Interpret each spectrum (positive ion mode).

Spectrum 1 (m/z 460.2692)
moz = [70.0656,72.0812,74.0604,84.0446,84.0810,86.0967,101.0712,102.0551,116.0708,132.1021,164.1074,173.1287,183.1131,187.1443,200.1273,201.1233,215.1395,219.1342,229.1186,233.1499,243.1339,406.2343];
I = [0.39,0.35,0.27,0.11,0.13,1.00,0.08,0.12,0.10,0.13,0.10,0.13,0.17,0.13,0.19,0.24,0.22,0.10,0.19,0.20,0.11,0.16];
ann = ["","","","","","","","","","","C10H14NO+","","","","C10H18NO3+","","","","","","","C23H34O6+•"]
What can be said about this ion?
Best ion formula, uncertain: C26H38NO6+. The call may need more than this one scan. Eluted at 125 s.

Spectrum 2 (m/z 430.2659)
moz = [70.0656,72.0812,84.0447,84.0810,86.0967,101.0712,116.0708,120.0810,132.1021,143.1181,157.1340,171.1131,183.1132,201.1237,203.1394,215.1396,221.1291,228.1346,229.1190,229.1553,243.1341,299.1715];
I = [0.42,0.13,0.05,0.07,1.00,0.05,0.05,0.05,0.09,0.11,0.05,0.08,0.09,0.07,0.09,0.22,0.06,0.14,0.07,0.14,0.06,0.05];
ann = ["C4H8N+","C4H10N+","C4H6NO+","C5H10N+","C5H12N+","C4H9N2O+","C5H10NO2+","","C6H14NO2+","C7H15N2O+","C8H17N2O+","C8H15N2O2+","C9H15N2O2+","C9H17N2O3+","C9H19N2O3+","C10H19N2O3+","C12H17N2O2+","C10H18N3O3+","C10H17N2O4+","C11H21N2O3+","C11H19N2O4+","C13H23N4O4+"]
What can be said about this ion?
Best ion formula, uncertain: C19H36N5O6+. Eluted at 126 s.

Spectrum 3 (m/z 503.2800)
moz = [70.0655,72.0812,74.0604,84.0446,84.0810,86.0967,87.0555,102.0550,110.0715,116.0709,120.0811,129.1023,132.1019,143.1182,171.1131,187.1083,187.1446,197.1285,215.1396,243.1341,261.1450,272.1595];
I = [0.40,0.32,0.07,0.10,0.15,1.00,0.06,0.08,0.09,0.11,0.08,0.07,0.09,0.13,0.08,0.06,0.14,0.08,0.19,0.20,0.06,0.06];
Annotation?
Fragments with one fitting formula: 171.1131 C8H15N2O2+, 143.1182 C7H15N2O+, 116.0709 C5H10NO2+, 102.0550 C4H8NO2+, 87.0555 C3H7N2O+, 86.0967 C5H12N+, 84.0810 C5H10N+, 84.0446 C4H6NO+, 74.0604 C3H8NO+, 72.0812 C4H10N+, 70.0655 C4H8N+. Often a marker: 86.0967 (leucine or isoleucine immonium), 84.0810 (lysine or pipecolate immonium), 70.0655 (proline immonium); isomers are possible. Eluted at 126 s.

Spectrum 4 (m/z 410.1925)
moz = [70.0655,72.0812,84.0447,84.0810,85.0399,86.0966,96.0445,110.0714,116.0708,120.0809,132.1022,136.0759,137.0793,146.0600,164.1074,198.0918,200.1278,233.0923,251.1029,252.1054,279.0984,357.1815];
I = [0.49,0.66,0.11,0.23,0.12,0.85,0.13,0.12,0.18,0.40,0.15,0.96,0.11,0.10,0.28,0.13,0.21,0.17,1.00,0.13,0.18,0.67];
ann = ["C4H8N+","C4H10N+","C4H6NO+","C5H10N+","C3H5N2O+","C5H12N+","C5H6NO+","C5H8N3+","C5H10NO2+","","C6H14NO2+","C8H10NO+","","C9H8NO+","C10H14NO+","C13H12NO+","C10H18NO3+","C12H13N2O3+","C12H15N2O4+","","C13H15N2O5+",""]
Best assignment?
[M+H]+ of C19H27N3O7; a weak lead is Asp-Tyr-Ile, CCC(C)C(NC(=O)C(Cc1ccc(O)cc1)NC(=O)C(N)CC(=O)O)C(=O)O or something close to it. Eluted at 126 s.

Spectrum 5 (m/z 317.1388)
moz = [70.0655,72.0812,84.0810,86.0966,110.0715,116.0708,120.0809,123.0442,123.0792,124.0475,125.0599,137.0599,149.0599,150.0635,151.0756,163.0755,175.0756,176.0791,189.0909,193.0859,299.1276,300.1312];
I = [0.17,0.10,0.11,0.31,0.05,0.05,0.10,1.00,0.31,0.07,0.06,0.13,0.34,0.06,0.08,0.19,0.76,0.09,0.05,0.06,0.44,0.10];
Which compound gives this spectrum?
Precursor loses H2O to 299.1276. Fragments with one fitting formula: 125.0599 C7H9O2+, 123.0442 C7H7O2+, 116.0708 C5H10NO2+, 110.0715 C5H8N3+, 86.0966 C5H12N+, 84.0810 C5H10N+, 72.0812 C4H10N+, 70.0655 C4H8N+. Often a marker: 86.0966 (leucine or isoleucine immonium), 70.0655 (proline immonium); isomers are possible. Tentative formulas, best first: C12H22N4O4P+, score 0.34. Eluted at 126 s.

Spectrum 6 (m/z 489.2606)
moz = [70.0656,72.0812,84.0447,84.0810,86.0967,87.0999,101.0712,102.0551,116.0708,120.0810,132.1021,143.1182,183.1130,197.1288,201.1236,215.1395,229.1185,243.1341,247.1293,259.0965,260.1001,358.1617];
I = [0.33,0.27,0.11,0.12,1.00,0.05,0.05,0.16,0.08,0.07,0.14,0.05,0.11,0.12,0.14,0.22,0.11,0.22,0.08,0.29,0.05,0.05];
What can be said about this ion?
Fragments with one fitting formula: 143.1182 C7H15N2O+, 132.1021 C6H14NO2+, 116.0708 C5H10NO2+, 102.0551 C4H8NO2+, 86.0967 C5H12N+, 84.0810 C5H10N+, 84.0447 C4H6NO+, 72.0812 C4H10N+, 70.0656 C4H8N+. Often a marker: 86.0967 (leucine or isoleucine immonium), 70.0656 (proline immonium); isomers are possible. Tentative formulas, best first: C26H37N2O7+, score 0.29. Eluted at 127 s.

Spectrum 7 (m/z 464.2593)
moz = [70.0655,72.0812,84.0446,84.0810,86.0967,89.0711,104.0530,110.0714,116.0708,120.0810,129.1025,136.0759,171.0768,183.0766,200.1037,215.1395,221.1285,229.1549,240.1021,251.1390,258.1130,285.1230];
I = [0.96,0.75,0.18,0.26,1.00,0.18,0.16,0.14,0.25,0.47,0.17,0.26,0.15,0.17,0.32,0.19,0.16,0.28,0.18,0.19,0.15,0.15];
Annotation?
Fragments with one fitting formula: 171.0768 C7H11N2O3+, 136.0759 C8H10NO+, 129.1025 C6H13N2O+, 116.0708 C5H10NO2+, 110.0714 C5H8N3+, 89.0711 C3H9N2O+, 86.0967 C5H12N+, 84.0810 C5H10N+, 84.0446 C4H6NO+, 72.0812 C4H10N+, 70.0655 C4H8N+. Often a marker: 136.0759 (tyrosine immonium), 86.0967 (leucine or isoleucine immonium), 84.0810 (lysine or pipecolate immonium); isomers are possible. Eluted at 127 s.

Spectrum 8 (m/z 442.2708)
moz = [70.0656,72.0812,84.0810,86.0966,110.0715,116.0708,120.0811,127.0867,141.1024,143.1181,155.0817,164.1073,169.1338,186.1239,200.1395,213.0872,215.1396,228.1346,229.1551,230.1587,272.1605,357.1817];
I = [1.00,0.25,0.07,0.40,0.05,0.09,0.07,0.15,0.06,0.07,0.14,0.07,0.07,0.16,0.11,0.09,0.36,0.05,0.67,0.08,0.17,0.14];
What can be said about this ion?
Tentative formulas, best first: C25H36N3O4+, score 0.78. Top candidate: [M+H]+ of C25H35N3O4. Under C25H36N3O4+: peaks explained: 357.1817 C20H25N2O4+, 272.1605 C12H22N3O4+, 229.1551 C11H21N2O3+, 228.1346 C10H18N3O3+, 215.1396 C10H19N2O3+, 213.0872 C9H13N2O4+, 200.1395 C9H18N3O2+, 186.1239 C8H16N3O2+, 169.1338 C9H17N2O+, 164.1073 C10H14NO+, 155.0817 C7H11N2O2+, 143.1181 C7H15N2O+, 141.1024 C7H13N2O+, 127.0867 C6H11N2O+, 116.0708 C5H10NO2+, 110.0715 C5H8N3+, 86.0966 C5H12N+, 84.0810 C5H10N+, 72.0812 C4H10N+, 70.0656 C4H8N+. Eluted at 128 s.

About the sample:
Organism: Mus musculus
MS platform: Q Exactive
Study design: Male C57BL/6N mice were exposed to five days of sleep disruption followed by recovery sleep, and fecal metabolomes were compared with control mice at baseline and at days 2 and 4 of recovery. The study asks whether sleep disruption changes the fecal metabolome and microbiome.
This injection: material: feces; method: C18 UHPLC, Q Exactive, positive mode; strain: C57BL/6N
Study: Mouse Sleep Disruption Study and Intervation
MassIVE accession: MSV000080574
